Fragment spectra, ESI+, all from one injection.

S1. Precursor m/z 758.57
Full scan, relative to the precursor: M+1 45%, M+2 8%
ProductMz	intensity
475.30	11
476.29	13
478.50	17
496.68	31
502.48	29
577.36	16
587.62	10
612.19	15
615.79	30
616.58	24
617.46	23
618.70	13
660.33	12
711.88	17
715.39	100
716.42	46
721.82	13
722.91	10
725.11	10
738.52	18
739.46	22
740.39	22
Best ion formula, uncertain: C42H81NO8P+. This spectrum alone may not be enough to confirm it. Retention 36.8 min. Collision energy 35.

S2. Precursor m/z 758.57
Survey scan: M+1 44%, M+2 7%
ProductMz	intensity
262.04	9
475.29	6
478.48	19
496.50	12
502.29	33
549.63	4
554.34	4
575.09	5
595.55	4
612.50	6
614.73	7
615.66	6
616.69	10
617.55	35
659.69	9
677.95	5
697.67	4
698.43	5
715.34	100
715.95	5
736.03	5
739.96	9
Best ion formula, uncertain: C42H81NO8P+. This spectrum alone may not be enough to confirm it. Retention 36.7 min. Collision energy 35.

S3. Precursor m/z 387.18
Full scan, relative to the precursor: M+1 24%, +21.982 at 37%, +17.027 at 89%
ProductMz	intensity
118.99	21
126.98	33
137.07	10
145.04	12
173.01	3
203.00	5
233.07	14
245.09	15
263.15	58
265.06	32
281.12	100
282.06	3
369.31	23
Best ion formula, uncertain: C22H27O6+. This spectrum alone may not be enough to confirm it. Retention 36.6 min. Collision energy 35.

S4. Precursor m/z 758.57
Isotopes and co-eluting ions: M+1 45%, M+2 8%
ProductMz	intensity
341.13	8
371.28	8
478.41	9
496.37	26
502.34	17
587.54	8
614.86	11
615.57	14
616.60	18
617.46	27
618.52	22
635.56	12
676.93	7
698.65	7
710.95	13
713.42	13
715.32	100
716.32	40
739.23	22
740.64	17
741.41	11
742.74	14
Best ion formula, uncertain: C42H81NO8P+. This spectrum alone may not be enough to confirm it. Retention 36.7 min. Collision energy 35.

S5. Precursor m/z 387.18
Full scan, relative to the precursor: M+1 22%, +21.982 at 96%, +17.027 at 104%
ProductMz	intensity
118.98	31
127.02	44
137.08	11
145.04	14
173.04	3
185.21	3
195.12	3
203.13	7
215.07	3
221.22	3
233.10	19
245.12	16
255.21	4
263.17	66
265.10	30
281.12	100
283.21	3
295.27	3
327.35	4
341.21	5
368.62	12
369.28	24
Best ion formula, uncertain: C22H27O6+. This spectrum alone may not be enough to confirm it. Retention 36.8 min. Collision energy 35.

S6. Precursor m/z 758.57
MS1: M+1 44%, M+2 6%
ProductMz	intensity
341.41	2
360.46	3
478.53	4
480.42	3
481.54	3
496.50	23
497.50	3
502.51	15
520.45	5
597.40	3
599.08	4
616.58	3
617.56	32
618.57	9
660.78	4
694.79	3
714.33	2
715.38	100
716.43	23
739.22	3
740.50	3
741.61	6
Best ion formula, uncertain: C42H81NO8P+. This spectrum alone may not be enough to confirm it. Retention 36.9 min. Collision energy 35.

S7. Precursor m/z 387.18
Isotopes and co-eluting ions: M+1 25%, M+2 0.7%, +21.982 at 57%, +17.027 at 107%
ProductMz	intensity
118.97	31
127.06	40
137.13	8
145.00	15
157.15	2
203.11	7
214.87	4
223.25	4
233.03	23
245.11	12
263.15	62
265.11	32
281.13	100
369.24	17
Best ion formula, uncertain: C22H27O6+. This spectrum alone may not be enough to confirm it. Retention 36.6 min. Collision energy 35.

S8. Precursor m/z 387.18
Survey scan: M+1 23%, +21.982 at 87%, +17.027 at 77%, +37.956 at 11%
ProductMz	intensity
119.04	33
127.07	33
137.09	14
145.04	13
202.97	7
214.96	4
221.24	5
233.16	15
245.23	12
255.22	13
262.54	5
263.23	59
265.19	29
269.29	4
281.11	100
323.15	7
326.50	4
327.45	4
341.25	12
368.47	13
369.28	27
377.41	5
Best ion formula, uncertain: C22H27O6+. This spectrum alone may not be enough to confirm it. Retention 36.8 min. Collision energy 35.

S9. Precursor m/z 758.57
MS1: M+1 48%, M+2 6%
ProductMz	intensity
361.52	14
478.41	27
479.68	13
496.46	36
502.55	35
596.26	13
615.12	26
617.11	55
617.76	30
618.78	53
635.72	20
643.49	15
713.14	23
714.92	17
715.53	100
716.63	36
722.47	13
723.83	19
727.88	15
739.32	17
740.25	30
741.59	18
Best ion formula, uncertain: C42H81NO8P+. This spectrum alone may not be enough to confirm it. Retention 36.8 min. Collision energy 35.

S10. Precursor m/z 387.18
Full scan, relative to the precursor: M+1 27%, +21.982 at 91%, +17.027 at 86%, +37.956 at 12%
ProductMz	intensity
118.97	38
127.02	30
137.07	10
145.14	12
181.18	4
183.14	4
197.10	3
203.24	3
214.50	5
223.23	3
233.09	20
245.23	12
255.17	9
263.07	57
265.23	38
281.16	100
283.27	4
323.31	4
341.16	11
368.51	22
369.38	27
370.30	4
Best ion formula, uncertain: C22H27O6+. This spectrum alone may not be enough to confirm it. Retention 36.8 min. Collision energy 35.

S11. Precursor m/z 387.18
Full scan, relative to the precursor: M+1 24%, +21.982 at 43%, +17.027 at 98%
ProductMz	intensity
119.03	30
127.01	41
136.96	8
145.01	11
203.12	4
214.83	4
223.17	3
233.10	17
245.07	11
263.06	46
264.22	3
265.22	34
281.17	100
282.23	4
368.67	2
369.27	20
Best ion formula, uncertain: C22H27O6+. This spectrum alone may not be enough to confirm it. Retention 36.6 min. Collision energy 35.

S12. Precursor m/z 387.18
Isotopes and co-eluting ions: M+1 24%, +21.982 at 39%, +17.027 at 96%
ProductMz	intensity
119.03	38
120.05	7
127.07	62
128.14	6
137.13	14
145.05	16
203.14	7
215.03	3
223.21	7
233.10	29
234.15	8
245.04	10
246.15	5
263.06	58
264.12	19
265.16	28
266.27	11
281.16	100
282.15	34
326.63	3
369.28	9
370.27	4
Best ion formula, uncertain: C22H27O6+. This spectrum alone may not be enough to confirm it. Retention 36.6 min. Collision energy 35.

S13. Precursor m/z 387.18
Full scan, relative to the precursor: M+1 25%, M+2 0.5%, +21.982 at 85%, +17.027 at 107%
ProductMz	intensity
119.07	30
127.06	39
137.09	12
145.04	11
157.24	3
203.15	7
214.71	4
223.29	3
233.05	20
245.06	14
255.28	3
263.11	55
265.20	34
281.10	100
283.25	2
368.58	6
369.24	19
Best ion formula, uncertain: C22H27O6+. This spectrum alone may not be enough to confirm it. Retention 36.7 min. Collision energy 35.

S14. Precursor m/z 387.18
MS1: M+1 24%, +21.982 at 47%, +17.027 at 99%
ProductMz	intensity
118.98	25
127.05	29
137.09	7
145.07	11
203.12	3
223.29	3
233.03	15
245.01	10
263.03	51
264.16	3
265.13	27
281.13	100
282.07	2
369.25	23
Best ion formula, uncertain: C22H27O6+. This spectrum alone may not be enough to confirm it. Retention 36.6 min. Collision energy 35.

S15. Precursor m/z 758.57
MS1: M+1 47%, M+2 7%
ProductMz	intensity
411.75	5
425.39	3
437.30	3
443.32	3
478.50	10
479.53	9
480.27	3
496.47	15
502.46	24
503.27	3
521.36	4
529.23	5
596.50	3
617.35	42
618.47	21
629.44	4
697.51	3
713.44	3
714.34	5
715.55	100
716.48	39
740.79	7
Best ion formula, uncertain: C42H81NO8P+. This spectrum alone may not be enough to confirm it. Retention 36.8 min. Collision energy 35.

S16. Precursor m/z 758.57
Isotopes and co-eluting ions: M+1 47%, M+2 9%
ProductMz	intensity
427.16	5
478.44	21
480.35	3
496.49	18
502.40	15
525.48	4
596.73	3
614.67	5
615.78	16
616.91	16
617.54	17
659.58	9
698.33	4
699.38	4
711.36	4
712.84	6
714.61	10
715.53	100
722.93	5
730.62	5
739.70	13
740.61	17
Best ion formula, uncertain: C42H81NO8P+. This spectrum alone may not be enough to confirm it. Retention 37.0 min. Collision energy 35.

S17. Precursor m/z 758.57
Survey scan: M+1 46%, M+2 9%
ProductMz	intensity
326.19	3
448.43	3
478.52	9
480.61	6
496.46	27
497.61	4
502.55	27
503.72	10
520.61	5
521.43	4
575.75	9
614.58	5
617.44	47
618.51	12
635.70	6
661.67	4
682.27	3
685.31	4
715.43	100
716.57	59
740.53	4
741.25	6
Best ion formula, uncertain: C42H81NO8P+. This spectrum alone may not be enough to confirm it. Retention 36.9 min. Collision energy 35.

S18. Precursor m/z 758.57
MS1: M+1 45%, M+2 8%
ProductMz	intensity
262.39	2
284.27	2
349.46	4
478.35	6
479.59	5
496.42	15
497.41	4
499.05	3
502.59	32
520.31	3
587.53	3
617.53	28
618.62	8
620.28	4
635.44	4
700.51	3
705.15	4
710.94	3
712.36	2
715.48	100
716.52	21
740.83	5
Best ion formula, uncertain: C42H81NO8P+. This spectrum alone may not be enough to confirm it. Retention 36.8 min. Collision energy 35.

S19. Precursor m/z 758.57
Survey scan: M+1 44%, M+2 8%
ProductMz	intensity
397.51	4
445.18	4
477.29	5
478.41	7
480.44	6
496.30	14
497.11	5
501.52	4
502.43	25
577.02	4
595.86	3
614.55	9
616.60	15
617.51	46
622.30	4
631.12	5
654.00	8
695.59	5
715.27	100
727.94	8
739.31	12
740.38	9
Best ion formula, uncertain: C42H81NO8P+. This spectrum alone may not be enough to confirm it. Retention 36.7 min. Collision energy 35.

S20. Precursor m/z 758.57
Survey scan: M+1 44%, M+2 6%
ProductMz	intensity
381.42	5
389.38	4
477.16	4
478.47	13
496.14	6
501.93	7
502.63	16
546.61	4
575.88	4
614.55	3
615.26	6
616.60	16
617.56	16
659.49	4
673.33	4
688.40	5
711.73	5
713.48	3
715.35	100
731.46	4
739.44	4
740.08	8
Best ion formula, uncertain: C42H81NO8P+. This spectrum alone may not be enough to confirm it. Retention 36.9 min. Collision energy 35.

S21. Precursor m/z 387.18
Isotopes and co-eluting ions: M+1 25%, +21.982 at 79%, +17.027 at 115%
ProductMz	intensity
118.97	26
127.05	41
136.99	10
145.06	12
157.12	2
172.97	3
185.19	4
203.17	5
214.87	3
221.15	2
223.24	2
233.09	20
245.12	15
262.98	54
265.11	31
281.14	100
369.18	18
Best ion formula, uncertain: C22H27O6+. This spectrum alone may not be enough to confirm it. Retention 36.7 min. Collision energy 35.

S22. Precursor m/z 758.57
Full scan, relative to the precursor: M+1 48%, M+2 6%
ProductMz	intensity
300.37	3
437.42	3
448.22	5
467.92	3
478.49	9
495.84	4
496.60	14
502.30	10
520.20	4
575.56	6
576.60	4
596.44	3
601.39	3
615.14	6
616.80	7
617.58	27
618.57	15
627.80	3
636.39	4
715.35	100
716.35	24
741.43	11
Best ion formula, uncertain: C42H81NO8P+. This spectrum alone may not be enough to confirm it. Retention 36.9 min. Collision energy 35.

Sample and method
Listed for the study as a whole: Medicago truncatula, blank sample
Instrument: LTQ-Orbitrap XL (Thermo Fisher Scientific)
This injection: organism: Medicago truncatula; cultivar: Jemalong A17; treatment: 34S-labeled; tissue: shoot
Title: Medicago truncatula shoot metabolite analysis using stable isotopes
